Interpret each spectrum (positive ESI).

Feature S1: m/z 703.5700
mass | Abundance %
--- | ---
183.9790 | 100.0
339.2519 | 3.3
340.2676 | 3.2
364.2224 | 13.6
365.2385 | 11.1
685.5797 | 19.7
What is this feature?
Formula candidates: C39H80N2O6P+ (score 0.33, explains 75%). Eluted at 59.9 min.

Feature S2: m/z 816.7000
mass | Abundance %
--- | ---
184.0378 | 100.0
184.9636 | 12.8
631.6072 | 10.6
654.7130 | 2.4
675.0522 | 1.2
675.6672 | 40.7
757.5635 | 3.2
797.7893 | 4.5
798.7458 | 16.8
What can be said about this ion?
Best ion formula, uncertain: C47H96N2O6P+. The selected precursor is its M+1 isotope peak. Eluted at 60.1 min.

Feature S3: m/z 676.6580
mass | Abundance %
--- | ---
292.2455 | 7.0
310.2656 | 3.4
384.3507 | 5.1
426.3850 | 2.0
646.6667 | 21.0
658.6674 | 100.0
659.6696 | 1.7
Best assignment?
Best ion formula, uncertain: C44H86NO3+. Much of the strong signal is not assigned to this ion. Eluted at 60.0 min.

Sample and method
Source: Homo sapiens
Instrument: LTQ Orbitrap Velos
Preparation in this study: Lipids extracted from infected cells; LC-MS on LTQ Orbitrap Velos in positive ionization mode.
Sample: dose: MOI 5; strain: 2B4; treatment: mock infection; method: lipidomics, positive ionization, LTQ Orbitrap Velos; material: cells; time: 60 h post-infection
Data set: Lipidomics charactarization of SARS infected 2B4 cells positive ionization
